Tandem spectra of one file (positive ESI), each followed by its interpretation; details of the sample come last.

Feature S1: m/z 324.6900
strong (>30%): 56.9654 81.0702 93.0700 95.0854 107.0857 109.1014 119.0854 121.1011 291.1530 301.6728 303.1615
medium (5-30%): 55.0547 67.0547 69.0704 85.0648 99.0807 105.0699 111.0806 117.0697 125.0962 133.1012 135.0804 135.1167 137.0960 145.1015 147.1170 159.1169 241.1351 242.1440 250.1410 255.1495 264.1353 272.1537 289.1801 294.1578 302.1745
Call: By mass alone: 121.1011 C9H13+, 119.0854 C9H11+, 117.0697 C9H9+, 111.0806 C7H11O+, 109.1014 C8H13+, 107.0857 C8H11+, 105.0699 C8H9+, 99.0807 C6H11O+, 95.0854 C7H11+, 93.0700 C7H9+, 81.0702 C6H9+, 69.0704 C5H9+, 67.0547 C5H7+, 55.0547 C4H7+. No formula scored well. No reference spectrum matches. Elutes at 4.2 min.

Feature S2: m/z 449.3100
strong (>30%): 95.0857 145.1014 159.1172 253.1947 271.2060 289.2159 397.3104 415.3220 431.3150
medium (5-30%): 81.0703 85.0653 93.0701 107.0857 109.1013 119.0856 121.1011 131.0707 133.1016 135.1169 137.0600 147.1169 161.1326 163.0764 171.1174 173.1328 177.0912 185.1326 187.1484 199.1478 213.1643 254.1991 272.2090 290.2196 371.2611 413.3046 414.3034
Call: Precursor loses H2S to 415.3220. By mass alone: 173.1328 C13H17+, 171.1174 C13H15+, 161.1326 C12H17+, 159.1172 C12H15+, 147.1169 C11H15+, 145.1014 C11H13+, 135.1169 C10H15+, 133.1016 C10H13+, 131.0707 C6H11O3+, 121.1011 C9H13+, 119.0856 C9H11+, 109.1013 C8H13+, 107.0857 C8H11+, 95.0857 C7H11+, 93.0701 C7H9+, 85.0653 C5H9O+, 81.0703 C6H9+. No formula scored well. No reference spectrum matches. Elutes at 4.4 min.

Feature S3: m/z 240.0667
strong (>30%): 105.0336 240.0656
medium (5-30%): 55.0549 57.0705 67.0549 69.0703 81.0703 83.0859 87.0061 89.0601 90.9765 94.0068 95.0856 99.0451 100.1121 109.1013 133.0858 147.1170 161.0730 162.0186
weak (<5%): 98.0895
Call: By mass alone: 89.0601 C4H9O2+, 57.0705 C4H9+, 55.0549 C4H7+. Commonly read as 89.0601 (polyethylene glycol unit), though other structures fit. No formula scored well. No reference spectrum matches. Elutes at 4.6 min.

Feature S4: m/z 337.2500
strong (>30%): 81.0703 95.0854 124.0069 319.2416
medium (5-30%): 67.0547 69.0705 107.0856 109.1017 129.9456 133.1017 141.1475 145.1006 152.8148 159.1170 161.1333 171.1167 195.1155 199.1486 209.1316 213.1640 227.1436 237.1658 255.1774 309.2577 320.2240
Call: Precursor loses NH3 to 320.2240. By mass alone: 171.1167 C13H15+, 161.1333 C12H17+, 159.1170 C12H15+, 145.1006 C11H13+, 133.1017 C10H13+, 109.1017 C8H13+, 107.0856 C8H11+, 95.0854 C7H11+, 81.0703 C6H9+, 69.0705 C5H9+, 67.0547 C5H7+. Formula candidates: C17H38O4P+, score 0.31. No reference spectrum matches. Elutes at 4.8 min.

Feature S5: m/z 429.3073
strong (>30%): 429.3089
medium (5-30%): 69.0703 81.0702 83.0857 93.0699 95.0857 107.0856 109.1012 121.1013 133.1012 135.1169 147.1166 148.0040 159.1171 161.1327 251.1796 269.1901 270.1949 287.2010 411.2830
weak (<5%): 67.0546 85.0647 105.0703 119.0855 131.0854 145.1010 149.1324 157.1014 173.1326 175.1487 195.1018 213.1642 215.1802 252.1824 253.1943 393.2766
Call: By mass alone: 173.1326 C13H17+, 161.1327 C12H17+, 159.1171 C12H15+, 157.1014 C12H13+, 149.1324 C11H17+, 147.1166 C11H15+, 145.1010 C11H13+, 135.1169 C10H15+, 133.1012 C10H13+, 131.0854 C10H11+, 121.1013 C9H13+, 119.0855 C9H11+, 109.1012 C8H13+, 107.0856 C8H11+, 105.0703 C8H9+, 95.0857 C7H11+, 93.0699 C7H9+, 83.0857 C6H11+, 81.0702 C6H9+, 69.0703 C5H9+, 67.0546 C5H7+. Formula candidates: C21H41N4O5+, score 0.24. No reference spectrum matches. Elutes at 4.9 min.

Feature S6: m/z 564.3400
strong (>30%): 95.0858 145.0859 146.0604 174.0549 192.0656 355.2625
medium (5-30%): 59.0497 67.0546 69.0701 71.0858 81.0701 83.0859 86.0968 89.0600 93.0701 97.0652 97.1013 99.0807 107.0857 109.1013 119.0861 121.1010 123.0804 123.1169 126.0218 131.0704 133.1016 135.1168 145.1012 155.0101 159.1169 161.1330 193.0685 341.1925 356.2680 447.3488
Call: By mass alone: 161.1330 C12H17+, 159.1169 C12H15+, 145.1012 C11H13+, 135.1168 C10H15+, 133.1016 C10H13+, 131.0704 C6H11O3+, 123.1169 C9H15+, 121.1010 C9H13+, 119.0861 C9H11+, 109.1013 C8H13+, 107.0857 C8H11+, 99.0807 C6H11O+, 97.1013 C7H13+, 97.0652 C6H9O+, 95.0858 C7H11+, 93.0701 C7H9+, 89.0600 C4H9O2+, 86.0968 C5H12N+, 83.0859 C6H11+, 81.0701 C6H9+, 71.0858 C5H11+, 69.0701 C5H9+, 67.0546 C5H7+, 59.0497 C3H7O+. No formula scored well. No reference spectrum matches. Elutes at 5.0 min.

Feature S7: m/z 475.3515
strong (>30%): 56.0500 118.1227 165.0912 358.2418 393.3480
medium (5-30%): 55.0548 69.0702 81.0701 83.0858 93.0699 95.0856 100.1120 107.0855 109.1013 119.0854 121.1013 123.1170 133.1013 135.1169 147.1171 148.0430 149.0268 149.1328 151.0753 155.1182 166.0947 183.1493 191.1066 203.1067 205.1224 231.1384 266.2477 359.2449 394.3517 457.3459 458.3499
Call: By mass alone: 155.1182 C8H15N2O+, 149.1328 C11H17+, 147.1171 C11H15+, 135.1169 C10H15+, 133.1013 C10H13+, 123.1170 C9H15+, 121.1013 C9H13+, 119.0854 C9H11+, 118.1227 C6H16NO+, 109.1013 C8H13+, 107.0855 C8H11+, 100.1120 C6H14N+, 95.0856 C7H11+, 93.0699 C7H9+, 83.0858 C6H11+, 81.0701 C6H9+, 69.0702 C5H9+, 56.0500 C3H6N+, 55.0548 C4H7+. Formula candidates: C28H47N2O4+, score 0.24. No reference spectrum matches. Elutes at 5.3 min.

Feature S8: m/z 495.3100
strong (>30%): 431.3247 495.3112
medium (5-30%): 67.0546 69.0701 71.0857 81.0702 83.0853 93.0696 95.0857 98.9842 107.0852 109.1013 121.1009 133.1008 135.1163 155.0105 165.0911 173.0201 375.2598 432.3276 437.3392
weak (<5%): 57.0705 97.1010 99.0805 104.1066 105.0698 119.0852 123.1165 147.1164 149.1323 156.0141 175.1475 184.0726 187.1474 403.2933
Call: By mass alone: 149.1323 C11H17+, 135.1163 C10H15+, 133.1008 C10H13+, 123.1165 C9H15+, 121.1009 C9H13+, 119.0852 C9H11+, 109.1013 C8H13+, 107.0852 C8H11+, 104.1066 C5H14NO+, 97.1010 C7H13+, 95.0857 C7H11+, 93.0696 C7H9+, 83.0853 C6H11+, 81.0702 C6H9+, 71.0857 C5H11+, 69.0701 C5H9+, 67.0546 C5H7+, 57.0705 C4H9+. No formula scored well. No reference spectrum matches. Elutes at 5.4 min.

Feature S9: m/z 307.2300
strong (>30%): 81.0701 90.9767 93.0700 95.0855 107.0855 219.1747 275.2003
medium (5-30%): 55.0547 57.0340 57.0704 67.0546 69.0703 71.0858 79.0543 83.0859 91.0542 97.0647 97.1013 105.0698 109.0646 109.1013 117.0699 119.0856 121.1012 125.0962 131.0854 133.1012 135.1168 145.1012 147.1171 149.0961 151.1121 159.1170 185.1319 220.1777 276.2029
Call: By mass alone: 107.0855 C8H11+, 105.0698 C8H9+, 97.1013 C7H13+, 95.0855 C7H11+, 93.0700 C7H9+, 91.0542 C7H7+, 83.0859 C6H11+, 81.0701 C6H9+, 79.0543 C6H7+, 71.0858 C5H11+, 69.0703 C5H9+, 67.0546 C5H7+, 57.0704 C4H9+, 57.0340 C3H5O+, 55.0547 C4H7+. Commonly read as 91.0542 (benzyl or tropylium), though other structures fit. No formula scored well. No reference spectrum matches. Elutes at 5.5 min.

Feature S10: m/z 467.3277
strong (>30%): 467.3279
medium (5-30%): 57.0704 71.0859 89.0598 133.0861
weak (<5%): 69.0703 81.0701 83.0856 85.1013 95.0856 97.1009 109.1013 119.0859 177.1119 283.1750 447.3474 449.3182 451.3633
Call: By mass alone: 133.0861 C6H13O3+, 97.1009 C7H13+, 95.0856 C7H11+, 89.0598 C4H9O2+, 85.1013 C6H13+, 81.0701 C6H9+, 71.0859 C5H11+, 69.0703 C5H9+, 57.0704 C4H9+. Commonly read as 133.0861 (polyethylene glycol unit), 89.0598 (polyethylene glycol unit), though other structures fit. No formula scored well. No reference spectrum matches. Elutes at 5.5 min.

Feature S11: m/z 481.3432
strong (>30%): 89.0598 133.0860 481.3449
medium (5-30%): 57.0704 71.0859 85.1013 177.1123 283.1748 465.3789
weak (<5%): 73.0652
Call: Ion C25H50N2NaO3S+, likely [M+Na]+ of C25H50N2O3S; structure open. Class: Carboxylic acids and derivatives. This ion alone may not settle the call. Elutes at 5.6 min.
Peaks:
  57.0704 C4H9+
  71.0859 C5H11+
  85.1013 C6H13+
  481.3449 C25H50N2NaO3S+ (precursor)

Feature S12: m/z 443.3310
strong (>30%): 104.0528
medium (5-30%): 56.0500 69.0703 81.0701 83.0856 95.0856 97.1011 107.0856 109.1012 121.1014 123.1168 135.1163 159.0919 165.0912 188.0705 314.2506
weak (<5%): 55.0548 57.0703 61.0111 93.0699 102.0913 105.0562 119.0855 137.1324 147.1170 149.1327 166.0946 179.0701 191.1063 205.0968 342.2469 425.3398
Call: Likely the lipid FA 19:2 amide of methionine (C24H43NO3S, [M+NH4]+). Elutes at 5.6 min.
Peaks:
  56.0500 C3H6N+
  69.0703 C5H9+
  81.0701 C6H9+
  83.0856 C6H11+
  93.0699 C7H9+
  95.0856 C7H11+
  97.1011 C7H13+
  102.0913 C5H12NO+
  104.0528 C4H10NS+
  107.0856 C8H11+
  109.1012 C8H13+
  121.1014 C9H13+
  123.1168 C9H15+
  135.1163 C10H15+
  137.1324 C10H17+
  147.1170 C11H15+
  159.0919 C10H11N2+
  165.0912 C10H13O2+
  314.2506 C18H36NOS+
  342.2469 C19H36NO2S+

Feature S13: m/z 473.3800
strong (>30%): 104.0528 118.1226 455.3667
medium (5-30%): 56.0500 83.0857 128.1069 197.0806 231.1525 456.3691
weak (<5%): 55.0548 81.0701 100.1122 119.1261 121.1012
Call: By mass alone: 118.1226 C6H16NO+, 83.0857 C6H11+, 56.0500 C3H6N+. No formula scored well. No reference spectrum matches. Elutes at 5.6 min.

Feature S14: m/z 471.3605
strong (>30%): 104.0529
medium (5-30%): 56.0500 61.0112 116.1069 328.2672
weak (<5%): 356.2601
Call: By mass alone: 56.0500 C3H6N+. Formula candidates: C26H51N2O3S+, score 0.50. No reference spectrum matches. Elutes at 5.7 min.

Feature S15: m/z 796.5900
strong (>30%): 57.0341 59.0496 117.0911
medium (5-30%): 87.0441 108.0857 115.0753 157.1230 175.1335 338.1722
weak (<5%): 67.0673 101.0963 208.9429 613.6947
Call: By mass alone: 157.1230 C9H17O2+, 87.0441 C4H7O2+, 59.0496 C3H7O+, 57.0341 C3H5O+. No formula scored well. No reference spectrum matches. Elutes at 6.2 min.

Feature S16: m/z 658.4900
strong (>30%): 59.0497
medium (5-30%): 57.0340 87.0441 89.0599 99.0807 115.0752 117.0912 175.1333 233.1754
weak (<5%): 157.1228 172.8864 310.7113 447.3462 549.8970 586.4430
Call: Formula candidates: C36H68NO9+, score 0.57. Assuming C36H68NO9+: peaks explained: 233.1754 C12H25O4+, 175.1333 C9H19O3+, 117.0912 C6H13O2+, 115.0752 C6H11O2+, 99.0807 C6H11O+, 87.0441 C4H7O2+, 59.0497 C3H7O+, 57.0340 C3H5O+. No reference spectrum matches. Elutes at 7.5 min.

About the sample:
Sample origin: Mus musculus
MS platform: Q Exactive
Preparation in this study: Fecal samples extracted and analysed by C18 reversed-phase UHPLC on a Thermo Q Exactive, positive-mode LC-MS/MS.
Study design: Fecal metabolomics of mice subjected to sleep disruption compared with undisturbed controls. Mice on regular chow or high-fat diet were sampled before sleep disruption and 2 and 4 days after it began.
This injection: treatment: sleep disruption; latitude and longitude as deposited: 42.06 N, 87.67 W; medium: regular chow diet; method: C18 RP UHPLC, Q Exactive, positive mode; material: feces; time: day 2 of sleep disruption; strain: C57BL/6N
Project: ONR MouseStudy
Tags: Sleep Disruption
Repository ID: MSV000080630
